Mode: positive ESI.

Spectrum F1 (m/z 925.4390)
638.2180(6%)  646.3972(6%)  731.3975(100%)  749.4056(74%)[C38H62NaO13+]  907.4290(71%)[C44H68NaO18+]  925.4526(22%)
ID: Best ion formula, uncertain: C44H70NaO19+. Retention time: 5.2 min.

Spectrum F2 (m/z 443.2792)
55.0856(4%)  136.0807(4%)  165.0912(13%)[C10H13O2+]  179.1067(15%)[C11H15O2+]  212.0609(5%)  227.1412(6%)  243.1755(6%)[C17H23O+]  272.7081(5%)  311.2010(6%)[C21H27O2+]  329.2115(23%)[C21H29O3+]  336.9448(11%)  336.9799(12%)  361.6623(5%)  407.2583(23%)[C27H35O3+]  425.2680(100%)[C27H37O4+]  443.2782(26%)[precursor]
ID: Ion formula C27H39O5+; adduct and structure open. A better scan would help confirm this. Retention time: 5.6 min.

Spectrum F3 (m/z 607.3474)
67.0968(4%)  69.0705(12%)[C5H9+]  97.0651(8%)[C6H9O+]  115.0753(32%)[C6H11O2+]  129.0710(5%)  147.1175(5%)[C11H15+]  167.1075(9%)[C10H15O2+]  175.1124(10%)[C12H15O+]  251.1799(32%)[C19H23+]  256.9791(5%)  269.1898(100%)[C19H25O+]  287.2002(96%)[C19H27O2+]  334.0165(6%)  413.3104(7%)  431.3156(19%)[C27H43O4+]  607.3488(18%)[precursor]
ID: Ion C33H51O10+, likely [M+H]+ of C33H50O10; structure open. Retention time: 5.8 min.

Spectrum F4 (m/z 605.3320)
69.0707(14%)[C5H9+]  74.9130(3%)  85.0294(4%)  97.0655(6%)[C6H9O+]  109.0648(4%)  115.0757(35%)[C6H11O2+]  159.9813(3%)  162.8441(3%)  167.1075(12%)[C10H15O2+]  220.2774(4%)  267.1747(31%)[C19H23O+]  285.1847(100%)[C19H25O2+]  297.2226(10%)[C21H29O+]  315.2318(15%)[C21H31O2+]  336.9378(3%)  336.9738(8%)  337.0419(3%)  411.2915(6%)[C27H39O3+]  429.2997(46%)[C27H41O4+]  485.9938(4%)  569.1714(4%)
ID: Ion C33H49O10+, likely [M+H]+ of C33H48O10; structure open. Likely class: Steroids and steroid derivatives. Retention time: 5.8 min.

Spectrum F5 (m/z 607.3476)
69.0705(8%)[C5H9+]  80.9464(3%)  82.8671(3%)  97.0654(5%)[C6H9O+]  109.0654(4%)[C7H9O+]  115.0755(31%)[C6H11O2+]  147.1169(4%)[C11H15+]  155.0853(6%)[C12H11+]  159.1166(6%)[C12H15+]  167.1055(4%)  211.1503(3%)  225.1640(9%)[C17H21+]  251.1791(43%)[C19H23+]  269.1896(100%)[C19H25O+]  281.2254(5%)[C21H29+]  287.2003(48%)[C19H27O2+]  336.8989(8%)  336.9360(8%)  340.3751(4%)  431.3148(8%)[C27H43O4+]  485.1588(4%)  549.1708(4%)  607.3511(19%)[precursor]
ID: Ion C33H51O10+, likely [M+H]+ of C33H50O10; structure open. Retention time: 5.7 min.

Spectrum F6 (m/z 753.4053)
69.0706(11%)[C5H9+]  81.0704(4%)  85.0290(13%)[C4H5O2+]  97.0651(6%)[C6H9O+]  107.0860(6%)[C8H11+]  109.0650(5%)[C7H9O+]  109.1016(6%)[C8H13+]  115.0755(32%)[C6H11O2+]  121.1016(5%)[C9H13+]  127.0392(5%)[C6H7O3+]  131.0850(4%)  133.1013(5%)[C10H13+]  145.0496(5%)[C6H9O4+]  147.1166(9%)[C11H15+]  149.1330(4%)  157.1010(18%)[C12H13+]  159.1168(6%)[C12H15+]  167.1064(5%)[C10H15O2+]  253.1947(100%)[C19H25+]  255.2120(4%)  271.2051(38%)[C19H27O+]  283.2426(5%)[C21H31+]  336.8880(5%)  379.3003(5%)[C27H39O+]  433.2569(17%)[C25H37O6+]  577.3729(9%)[C33H53O8+]  684.8117(3%)  753.4027(7%)[precursor]
ID: Ion C39H61O14+, likely [M+H]+ of C39H60O14; structure open. Retention time: 5.3 min.

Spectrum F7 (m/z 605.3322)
69.0705(18%)[C5H9+]  73.0654(2%)  85.0290(4%)  95.0863(2%)  97.0649(10%)[C6H9O+]  109.0649(7%)[C7H9O+]  113.0232(3%)  115.0756(36%)[C6H11O2+]  127.1119(2%)  141.0181(5%)[C6H5O4+]  143.0855(2%)  147.1167(5%)[C11H15+]  167.1062(11%)[C10H15O2+]  173.0954(3%)  175.1117(6%)[C12H15O+]  215.1424(3%)  267.1744(34%)[C19H23O+]  285.1847(100%)[C19H25O2+]  297.2207(7%)[C21H29O+]  315.2313(13%)[C21H31O2+]  411.2876(10%)[C27H39O3+]  429.2994(49%)[C27H41O4+]  521.1167(2%)  569.3004(2%)  584.2910(2%)  605.3338(9%)[precursor]
ID: Ion C33H49O10+, likely [M+H]+ of C33H48O10; structure open. Retention time: 5.8 min.

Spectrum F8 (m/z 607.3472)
69.0705(6%)[C5H9+]  97.0656(7%)[C6H9O+]  115.0756(14%)[C6H11O2+]  127.1126(6%)[C8H15O+]  191.1086(6%)  251.1794(14%)[C19H23+]  269.1896(100%)[C19H25O+]  287.1999(35%)[C19H27O2+]  336.9601(8%)  336.9969(14%)  413.3025(12%)
ID: Ion C33H51O10+, likely [M+H]+ of C33H50O10; structure open. Retention time: 5.7 min.

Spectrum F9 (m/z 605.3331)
69.0707(22%)[C5H9+]  115.0756(39%)[C6H11O2+]  167.1065(15%)[C10H15O2+]  267.1738(26%)[C19H23O+]  285.1850(100%)[C19H25O2+]  335.0612(11%)  336.9425(20%)  336.9812(27%)  429.2988(29%)[C27H41O4+]
ID: Ion C33H49O10+, likely [M+H]+ of C33H48O10; structure open. A better scan would help confirm this. Retention time: 5.8 min.

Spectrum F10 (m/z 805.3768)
59.0558(5%)  82.8834(6%)  85.0286(11%)[C4H5O2+]  109.1013(8%)[C8H13+]  109.8787(6%)  157.1014(8%)[C12H13+]  159.1165(9%)[C12H15+]  223.0725(10%)[C8H16O5P+]  251.1841(7%)  253.1945(100%)[C19H25+]  271.2054(47%)[C19H27O+]  336.9496(13%)  395.2938(9%)  476.7411(9%)  478.7581(10%)  508.7276(7%)  511.2809(15%)[C27H44O7P+]  698.6761(8%)
ID: Best ion formula, uncertain: C38H62O16P+. Retention time: 5.5 min.

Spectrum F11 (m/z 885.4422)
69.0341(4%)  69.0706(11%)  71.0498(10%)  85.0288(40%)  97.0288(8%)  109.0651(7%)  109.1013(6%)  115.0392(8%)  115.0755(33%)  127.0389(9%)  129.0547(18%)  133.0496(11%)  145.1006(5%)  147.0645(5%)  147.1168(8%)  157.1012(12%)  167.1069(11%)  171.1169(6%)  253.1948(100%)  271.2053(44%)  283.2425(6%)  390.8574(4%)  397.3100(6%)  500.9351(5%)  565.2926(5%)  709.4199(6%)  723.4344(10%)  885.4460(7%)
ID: Small ions: 171.1169 C13H15+, 157.1012 C12H13+, 147.1168 C11H15+, 129.0547 C6H9O3+, 115.0755 C6H11O2+, 115.0392 C5H7O3+, 109.1013 C8H13+, 109.0651 C7H9O+, 97.0288 C5H5O2+, 85.0288 C4H5O2+, 71.0498 C4H7O+, 69.0706 C5H9+. No formula scored well. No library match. Retention time: 5.3 min.

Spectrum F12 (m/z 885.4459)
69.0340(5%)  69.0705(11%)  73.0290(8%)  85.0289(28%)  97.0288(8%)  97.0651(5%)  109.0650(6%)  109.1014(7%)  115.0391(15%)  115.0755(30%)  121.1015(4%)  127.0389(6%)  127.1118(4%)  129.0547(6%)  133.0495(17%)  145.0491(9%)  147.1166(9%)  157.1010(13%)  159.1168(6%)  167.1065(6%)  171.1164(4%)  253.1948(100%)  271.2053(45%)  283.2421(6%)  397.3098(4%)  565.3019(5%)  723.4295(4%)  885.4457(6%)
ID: Small ions: 159.1168 C12H15+, 157.1010 C12H13+, 147.1166 C11H15+, 129.0547 C6H9O3+, 115.0755 C6H11O2+, 115.0391 C5H7O3+, 109.1014 C8H13+, 109.0650 C7H9O+, 97.0651 C6H9O+, 97.0288 C5H5O2+, 85.0289 C4H5O2+, 73.0290 C3H5O2+, 69.0705 C5H9+. No formula scored well. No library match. Retention time: 5.3 min.

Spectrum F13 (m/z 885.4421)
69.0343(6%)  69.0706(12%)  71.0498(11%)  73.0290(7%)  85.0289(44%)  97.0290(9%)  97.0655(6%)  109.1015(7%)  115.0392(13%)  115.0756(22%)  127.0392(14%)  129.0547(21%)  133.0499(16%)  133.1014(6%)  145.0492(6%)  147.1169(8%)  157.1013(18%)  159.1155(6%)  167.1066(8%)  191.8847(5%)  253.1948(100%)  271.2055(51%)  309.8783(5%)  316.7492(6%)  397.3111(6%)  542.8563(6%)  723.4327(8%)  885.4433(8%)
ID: Small ions: 157.1013 C12H13+, 147.1169 C11H15+, 133.1014 C10H13+, 129.0547 C6H9O3+, 127.0392 C6H7O3+, 115.0756 C6H11O2+, 115.0392 C5H7O3+, 109.1015 C8H13+, 97.0655 C6H9O+, 97.0290 C5H5O2+, 85.0289 C4H5O2+, 73.0290 C3H5O2+, 71.0498 C4H7O+, 69.0706 C5H9+, 69.0343 C4H5O+. No formula scored well. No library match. Retention time: 5.3 min.

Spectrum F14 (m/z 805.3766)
85.0290(9%)[C4H5O2+]  127.0392(8%)[C6H7O3+]  133.0502(12%)[C5H9O4+]  157.1013(9%)[C12H13+]  193.0267(6%)[C6H10O5P+]  253.1948(100%)[C19H25+]  271.2052(66%)[C19H27O+]  336.9422(13%)  336.9772(9%)  395.2944(7%)  395.4314(7%)  413.3046(9%)  745.1015(6%)  766.5229(7%)
ID: Best ion formula, uncertain: C38H62O16P+. Retention time: 5.5 min.

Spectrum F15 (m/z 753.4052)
69.0704(11%)[C5H9+]  85.0289(13%)[C4H5O2+]  97.0650(6%)[C6H9O+]  107.0856(6%)[C8H11+]  109.0654(4%)[C7H9O+]  109.1015(6%)[C8H13+]  115.0755(28%)[C6H11O2+]  127.0389(5%)[C6H7O3+]  133.1018(4%)[C10H13+]  135.1174(5%)[C10H15+]  147.1176(5%)[C11H15+]  157.1012(14%)[C12H13+]  159.1160(6%)[C12H15+]  167.1070(7%)[C10H15O2+]  224.8254(5%)  253.1947(100%)[C19H25+]  271.2054(39%)[C19H27O+]  283.2411(6%)[C21H31+]  336.8908(6%)  336.9284(5%)  371.3931(4%)  379.2995(4%)[C27H39O+]  397.3108(6%)[C27H41O2+]  433.2567(22%)[C25H37O6+]  577.3708(9%)  590.2482(4%)  748.8034(4%)  753.4051(11%)[precursor]
ID: Ion C39H61O14+, likely [M+H]+ of C39H60O14; structure open. Likely class: Steroids and steroid derivatives. Retention time: 5.3 min.

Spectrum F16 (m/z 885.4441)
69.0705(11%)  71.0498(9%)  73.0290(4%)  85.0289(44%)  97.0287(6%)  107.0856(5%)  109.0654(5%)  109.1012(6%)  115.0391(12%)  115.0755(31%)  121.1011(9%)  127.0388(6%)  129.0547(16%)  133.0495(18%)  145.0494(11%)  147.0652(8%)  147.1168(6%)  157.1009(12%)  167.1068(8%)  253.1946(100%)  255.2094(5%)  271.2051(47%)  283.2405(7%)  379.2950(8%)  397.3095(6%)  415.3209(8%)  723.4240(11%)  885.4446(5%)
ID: Small ions: 157.1009 C12H13+, 147.1168 C11H15+, 129.0547 C6H9O3+, 121.1011 C9H13+, 115.0755 C6H11O2+, 115.0391 C5H7O3+, 109.1012 C8H13+, 109.0654 C7H9O+, 97.0287 C5H5O2+, 85.0289 C4H5O2+, 71.0498 C4H7O+, 69.0705 C5H9+. No formula scored well. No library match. Retention time: 5.3 min.

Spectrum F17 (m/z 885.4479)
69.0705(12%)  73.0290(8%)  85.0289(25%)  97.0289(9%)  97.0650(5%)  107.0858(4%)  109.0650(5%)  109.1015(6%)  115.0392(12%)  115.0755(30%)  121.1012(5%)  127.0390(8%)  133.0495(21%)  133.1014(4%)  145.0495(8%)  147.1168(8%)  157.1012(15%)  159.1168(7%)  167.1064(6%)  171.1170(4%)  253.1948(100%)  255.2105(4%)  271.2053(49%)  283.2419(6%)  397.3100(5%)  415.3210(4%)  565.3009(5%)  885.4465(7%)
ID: Small ions: 159.1168 C12H15+, 157.1012 C12H13+, 147.1168 C11H15+, 127.0390 C6H7O3+, 121.1012 C9H13+, 115.0755 C6H11O2+, 115.0392 C5H7O3+, 109.1015 C8H13+, 97.0650 C6H9O+, 97.0289 C5H5O2+, 85.0289 C4H5O2+, 73.0290 C3H5O2+, 69.0705 C5H9+. No formula scored well. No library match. Retention time: 5.2 min.

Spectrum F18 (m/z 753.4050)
69.0706(10%)[C5H9+]  85.0290(10%)[C4H5O2+]  97.0289(5%)[C5H5O2+]  97.0650(7%)[C6H9O+]  107.0858(6%)[C8H11+]  109.0649(4%)[C7H9O+]  109.1017(5%)[C8H13+]  115.0756(30%)[C6H11O2+]  121.1009(6%)[C9H13+]  127.0389(4%)[C6H7O3+]  135.1166(4%)  143.0858(3%)  145.0496(4%)[C6H9O4+]  145.1017(3%)  147.1167(10%)[C11H15+]  149.1323(3%)  157.1013(11%)[C12H13+]  159.1166(5%)[C12H15+]  167.1062(7%)[C10H15O2+]  171.1170(4%)[C13H15+]  197.1337(3%)  211.1475(4%)  253.1947(100%)[C19H25+]  271.2057(36%)[C19H27O+]  379.2997(4%)  433.2576(16%)[C25H37O6+]  577.3755(8%)[C33H53O8+]  753.4032(9%)[precursor]
ID: Ion C39H61O14+, likely [M+H]+ of C39H60O14; structure open. Retention time: 5.2 min.

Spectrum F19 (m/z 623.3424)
51.9886(5%)  69.0705(17%)[C5H9+]  81.0703(13%)[C6H9+]  107.0859(18%)[C8H11+]  115.0755(33%)[C6H11O2+]  131.0352(7%)  161.0958(10%)[C11H13O+]  167.1060(12%)[C10H15O2+]  178.0623(8%)  183.1159(8%)  185.1296(8%)  205.9106(8%)  213.1619(9%)  244.0379(8%)  251.1792(83%)[C19H23+]  267.1735(27%)[C19H23O+]  269.1896(100%)[C19H25O+]  285.1856(17%)[C19H25O2+]  336.9806(13%)  337.0155(11%)  358.1888(10%)  447.0702(8%)  447.3104(29%)[C27H43O5+]  535.8476(9%)  618.3016(9%)  623.3398(26%)[precursor]
ID: Ion C33H51O11+, likely [M+H]+ of C33H50O11; structure open. Retention time: 5.7 min.
Possible structures for C33H50O11 [M+H]+ (probability): CC1CCC2(OC1)OC1CC3C4CC=C5CC(OC(=O)C(O)C(O)C(O)C(O)C(=O)O)C(O)CC5(C)C4CCC3(C)C1C2C 24%; CC1CCC2(OC1)OC1CC3C4CC=C5CC(O)CC(OC(=O)C(O)C(O)C(O)C(O)C(=O)O)C5(C)C4CCC3(C)C1C2C 5%; not listed 71%

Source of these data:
Species: Campyloneurum phyllitidis
Mass spectrometer: Orbitrap Fusion
Setting: botanical garden, adult live plants
Material: stem
Study: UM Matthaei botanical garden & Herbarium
